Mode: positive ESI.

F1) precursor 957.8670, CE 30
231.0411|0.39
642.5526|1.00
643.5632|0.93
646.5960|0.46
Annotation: The ion is C61H114NO6+. The selected precursor is its M+1 isotope peak. Estimated probability 0.98. Retention time: 21.3 min.

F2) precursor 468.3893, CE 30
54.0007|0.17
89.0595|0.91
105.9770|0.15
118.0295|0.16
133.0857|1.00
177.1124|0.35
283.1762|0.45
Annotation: Likely formula C24H50O7 ([M+NH4]+, ion C24H54NO7+). Estimated probability 0.88. Retention time: 21.3 min.
Chance of each structure for C24H50O7 [M+NH4]+: Hexaethylene glycol monododecyl ether, CCCCCCCCCCCCOCCOCCOCCOCCOCCOCCO 0.15 | CCCCCCCCCCC(C)OCCOCCOCCOCCOCCOCCO (in silico) 0.05 | CCCCCCCC(CCCC)OCCOCCOCCOCCOCCOCCO 0.04 | none of these 0.76

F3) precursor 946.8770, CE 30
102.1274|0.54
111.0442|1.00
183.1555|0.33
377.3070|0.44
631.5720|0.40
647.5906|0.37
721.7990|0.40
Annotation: Ion formula probably C60H116NO6+. This scan alone may not settle the call. Estimated probability 0.87. Retention time: 21.3 min.
Assigned peaks: 377.3070: C27H39N+• | 111.0442: C6H7O2+

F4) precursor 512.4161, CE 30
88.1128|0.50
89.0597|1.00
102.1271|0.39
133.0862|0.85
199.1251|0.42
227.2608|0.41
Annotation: Ion formula probably C26H58NO8+. Likely class: Organooxygen compounds. Estimated probability 0.76. Retention time: 21.3 min.
Assigned peaks: 133.0862: C6H13O3+ | 89.0597: C4H9O2+

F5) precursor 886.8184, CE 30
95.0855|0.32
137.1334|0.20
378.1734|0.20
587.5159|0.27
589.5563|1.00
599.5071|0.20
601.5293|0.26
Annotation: Ion formula probably C57H108NO5+. This scan alone may not settle the call. Retention time: 21.3 min.

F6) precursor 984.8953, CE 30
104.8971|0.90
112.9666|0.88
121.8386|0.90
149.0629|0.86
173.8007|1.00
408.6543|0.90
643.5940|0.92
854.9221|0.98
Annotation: Ion formula probably C63H118NO6+. Some main peaks are unassigned, so the spectrum may be mixed. Retention time: 21.2 min.

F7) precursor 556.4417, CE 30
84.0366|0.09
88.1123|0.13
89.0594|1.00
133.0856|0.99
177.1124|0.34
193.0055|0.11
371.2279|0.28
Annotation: [M+NH4]+ of C28H58O9; probably Octaethylene glycol monododecyl ether, CCCCCCCCCCCCOCCOCCOCCOCCOCCOCCOCCOCCO or a near isomer. Likely class: Organooxygen compounds. Estimated probability 0.74. Retention time: 21.3 min.
Chance of each structure for C28H58O9 [M+NH4]+: Octaethylene glycol monododecyl ether, CCCCCCCCCCCCOCCOCCOCCOCCOCCOCCOCCOCCO 0.74 | none of these 0.26
Assigned peaks: 371.2279: C16H35O9+ | 177.1124: C8H17O4+ | 133.0856: C6H13O3+ | 89.0594: C4H9O2+

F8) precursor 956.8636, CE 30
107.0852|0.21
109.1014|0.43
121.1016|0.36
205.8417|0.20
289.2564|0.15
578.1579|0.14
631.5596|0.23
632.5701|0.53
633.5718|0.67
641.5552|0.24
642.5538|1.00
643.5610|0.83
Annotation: The ion is C61H114NO6+. Retention time: 21.3 min.

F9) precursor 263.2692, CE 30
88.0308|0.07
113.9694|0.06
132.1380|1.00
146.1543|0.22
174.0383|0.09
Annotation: Ion formula probably C14H35N2O2+. This scan alone may not settle the call. Estimated probability 0.79. Retention time: 21.3 min.
Assigned peaks: 146.1543: C8H20NO+ | 132.1380: C7H18NO+

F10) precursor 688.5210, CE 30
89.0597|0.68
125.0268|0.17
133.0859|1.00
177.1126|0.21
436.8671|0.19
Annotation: [M+NH4]+ of C34H70O12; a weak lead is CCCCCCCCCCCCOCCOCCOCCOCCOCCOCCOCCOCCOCCOCCOCCO or something close to it. Estimated probability 0.68. Retention time: 21.3 min.
Chance of each structure for C34H70O12 [M+NH4]+: CCCCCCCCCCCCOCCOCCOCCOCCOCCOCCOCCOCCOCCOCCOCCO 0.68 | none of these 0.32
Assigned peaks: 177.1126: C8H17O4+ | 133.0859: C6H13O3+ | 89.0597: C4H9O2+

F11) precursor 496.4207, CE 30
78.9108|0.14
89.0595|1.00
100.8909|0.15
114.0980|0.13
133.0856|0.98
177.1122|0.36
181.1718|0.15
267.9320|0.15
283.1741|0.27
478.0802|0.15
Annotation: Likely formula C26H54O7 ([M+NH4]+, ion C26H58NO7+). Estimated probability 0.88. Retention time: 21.2 min.
Chance of each structure for C26H54O7 [M+NH4]+: 3,6,9,12,15,18-Hexaoxadotriacontan-1-ol, CCCCCCCCCCCCCCOCCOCCOCCOCCOCCOCCO 0.30 | CCCCCCCCCCCCC(C)OCCOCCOCCOCCOCCOCCO (in silico) 0.07 | none of these 0.63
Assigned peaks: 283.1741: C12H27O7+

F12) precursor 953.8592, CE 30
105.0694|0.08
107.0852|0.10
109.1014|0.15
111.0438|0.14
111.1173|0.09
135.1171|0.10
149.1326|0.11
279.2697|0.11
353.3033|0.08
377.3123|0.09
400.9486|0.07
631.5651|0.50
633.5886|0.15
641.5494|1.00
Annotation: By mass alone: 149.1326 C11H17+, 135.1171 C10H15+, 111.0438 C6H7O2+, 109.1014 C8H13+, 107.0852 C8H11+, 105.0694 C8H9+. Retention time: 21.3 min.

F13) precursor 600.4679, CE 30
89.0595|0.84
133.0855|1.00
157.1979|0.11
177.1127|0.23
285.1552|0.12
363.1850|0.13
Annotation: [M+NH4]+ of C30H62O10; probably Polidocanol, CCCCCCCCCCCCOCCOCCOCCOCCOCCOCCOCCOCCOCCO or a near isomer. Estimated probability 0.86. Retention time: 21.3 min.
Chance of each structure for C30H62O10 [M+NH4]+: Polidocanol, CCCCCCCCCCCCOCCOCCOCCOCCOCCOCCOCCOCCOCCO 0.86 | none of these 0.14
Assigned peaks: 177.1127: C8H17O4+ | 133.0855: C6H13O3+ | 89.0595: C4H9O2+

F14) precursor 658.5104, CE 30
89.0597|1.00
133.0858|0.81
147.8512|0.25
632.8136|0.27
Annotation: Likely formula C33H68O11 ([M+NH4]+, ion C33H72NO11+). Estimated probability 0.71. Retention time: 21.3 min.
Chance of each structure for C33H68O11 [M+NH4]+: C13-Alcohol-10-ethoxylate, CCCCCCCCCCCCCOCCOCCOCCOCCOCCOCCOCCOCCOCCOCCO 0.18 | none of these 0.82
Assigned peaks: 133.0858: C6H13O3+ | 89.0597: C4H9O2+

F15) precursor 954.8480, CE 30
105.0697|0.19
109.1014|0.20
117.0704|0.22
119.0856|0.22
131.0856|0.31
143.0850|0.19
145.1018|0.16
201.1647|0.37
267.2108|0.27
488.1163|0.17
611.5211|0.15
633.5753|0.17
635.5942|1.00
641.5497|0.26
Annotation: The ion is C61H112NO6+. Likely class: Glycerolipids. Estimated probability 1.00. Retention time: 21.4 min.
Assigned peaks: 641.5497: C42H73O4+ | 267.2108: C20H27+ | 145.1018: C11H13+ | 143.0850: C11H11+ | 131.0856: C10H11+ | 119.0856: C9H11+ | 117.0704: C9H9+ | 109.1014: C8H13+ | 105.0697: C8H9+

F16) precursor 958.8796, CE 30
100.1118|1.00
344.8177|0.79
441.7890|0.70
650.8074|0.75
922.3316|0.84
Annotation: Ion formula probably C61H116NO6+. Retention time: 21.3 min.

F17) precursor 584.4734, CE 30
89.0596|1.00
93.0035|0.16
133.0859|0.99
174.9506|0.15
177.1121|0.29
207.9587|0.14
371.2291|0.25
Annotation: [M+NH4]+ of C30H62O9; a weak lead is CCCCCCCCCCCCCCOCCOCCOCCOCCOCCOCCOCCOCCO or something close to it. Estimated probability 0.60. Retention time: 21.3 min.
Chance of each structure for C30H62O9 [M+NH4]+: CCCCCCCCCCCCCCOCCOCCOCCOCCOCCOCCOCCOCCO 0.60 | none of these 0.40
Assigned peaks: 177.1121: C8H17O4+ | 133.0859: C6H13O3+ | 89.0596: C4H9O2+

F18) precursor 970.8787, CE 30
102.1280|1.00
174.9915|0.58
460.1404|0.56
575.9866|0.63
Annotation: Ion formula probably C62H116NO6+. Some main peaks are unassigned, so the spectrum may be mixed. Retention time: 21.4 min.

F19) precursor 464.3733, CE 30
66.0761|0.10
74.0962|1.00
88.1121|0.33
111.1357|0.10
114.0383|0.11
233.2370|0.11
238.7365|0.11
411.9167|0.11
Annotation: Ion formula probably C28H50NO4+. Estimated probability 0.82. Retention time: 21.3 min.
Assigned peaks: 88.1121: C5H14N+ | 74.0962: C4H12N+

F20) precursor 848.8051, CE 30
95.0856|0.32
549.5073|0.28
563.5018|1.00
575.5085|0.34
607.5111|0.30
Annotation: Ion formula probably C54H106NO5+. The spectrum may be mixed. Retention time: 21.3 min.
Assigned peaks: 563.5018: C36H67O4+ | 95.0856: C7H11+

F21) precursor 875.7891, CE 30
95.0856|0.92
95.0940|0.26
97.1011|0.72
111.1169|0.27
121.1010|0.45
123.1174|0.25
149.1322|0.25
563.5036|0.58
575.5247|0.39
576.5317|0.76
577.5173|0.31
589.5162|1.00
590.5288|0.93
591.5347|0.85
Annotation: The ion is C55H104NO6+. The selected precursor is its M+1 isotope peak. Estimated probability 0.95. The spectrum may be mixed. Retention time: 21.3 min.

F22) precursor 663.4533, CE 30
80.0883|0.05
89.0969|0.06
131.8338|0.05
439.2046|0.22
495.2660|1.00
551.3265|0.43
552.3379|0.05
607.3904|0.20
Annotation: [M+H]+ of C42H63O4P, probably Tris(2,4-di-tert-butylphenyl)phosphate, CC(C)(C)c1ccc(OP(=O)(Oc2ccc(C(C)(C)C)cc2C(C)(C)C)Oc2ccc(C(C)(C)C)cc2C(C)(C)C)c(C(C)(C)C)c1. Estimated probability 0.79. Retention time: 21.3 min.
Chance of each structure for C42H63O4P [M+H]+: Tris(2,4-di-tert-butylphenyl)phosphate, CC(C)(C)c1ccc(OP(=O)(Oc2ccc(C(C)(C)C)cc2C(C)(C)C)Oc2ccc(C(C)(C)C)cc2C(C)(C)C)c(C(C)(C)C)c1 0.79 | tris(3,5-ditert-butylphenyl) phosphate, CC(C)(C)c1cc(OP(=O)(Oc2cc(C(C)(C)C)cc(C(C)(C)C)c2)Oc2cc(C(C)(C)C)cc(C(C)(C)C)c2)cc(C(C)(C)C)c1 0.04 | none of these 0.17
Assigned peaks: 607.3904: C38H56O4P+ loss of C4H8 | 551.3265: C34H48O4P+ | 495.2660: C30H40O4P+ | 89.0969: C5H13O+

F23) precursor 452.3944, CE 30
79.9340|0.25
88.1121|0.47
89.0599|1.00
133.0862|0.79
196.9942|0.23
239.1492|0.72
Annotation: Ion formula probably C24H54NO6+. Estimated probability 0.80. Retention time: 21.3 min.
Assigned peaks: 239.1492: C10H23O6+

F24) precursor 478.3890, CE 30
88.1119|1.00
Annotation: The ion is C29H52NO4+. This scan alone may not settle the call. Estimated probability 0.92. Retention time: 21.3 min.
Assigned peaks: 88.1119: C5H14N+

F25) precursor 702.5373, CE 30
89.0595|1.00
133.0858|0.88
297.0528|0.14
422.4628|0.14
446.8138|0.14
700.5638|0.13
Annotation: Ion formula probably C35H76NO12+. This scan alone may not settle the call. Estimated probability 0.70. Retention time: 21.3 min.
Assigned peaks: 133.0858: C6H13O3+ | 89.0595: C4H9O2+

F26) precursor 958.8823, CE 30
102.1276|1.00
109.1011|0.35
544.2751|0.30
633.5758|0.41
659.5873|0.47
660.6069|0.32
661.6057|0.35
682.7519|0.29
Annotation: The ion is C61H116NO6+. This scan alone may not settle the call. Retention time: 21.4 min.

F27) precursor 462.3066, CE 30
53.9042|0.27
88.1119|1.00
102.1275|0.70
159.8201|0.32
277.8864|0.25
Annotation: By mass alone: 102.1275 C6H16N+, 88.1119 C5H14N+. Retention time: 21.2 min.

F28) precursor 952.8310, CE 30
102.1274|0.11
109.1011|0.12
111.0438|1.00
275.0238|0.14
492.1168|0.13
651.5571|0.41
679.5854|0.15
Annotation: Ion formula probably C61H110NO6+. This scan alone may not settle the call. Estimated probability 0.81. The spectrum may be mixed. Retention time: 21.3 min.
Assigned peaks: 679.5854: C42H79O6+ | 651.5571: C43H73NO3+• | 111.0438: C6H7O2+ | 109.1011: C8H13+

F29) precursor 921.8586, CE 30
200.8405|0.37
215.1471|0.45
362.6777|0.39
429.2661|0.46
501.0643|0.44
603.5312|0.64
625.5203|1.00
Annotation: The ion is C57H113N2O6+. Another ion of the same compound would help confirm this. Retention time: 21.3 min.

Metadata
Sample origin: Caenorhabditis elegans
Acquired on: Thermo Orbitrap ID-X Tribrid
Sample metadata: time: day 1 adult; method: positive mode lipidomics, C18; genotype: osm-8(dr170) mutant; medium: NGM plates with OP50, 51 mM NaCl; material: whole worms (day 1 adults); sample source: C.Elegans tissue
Project: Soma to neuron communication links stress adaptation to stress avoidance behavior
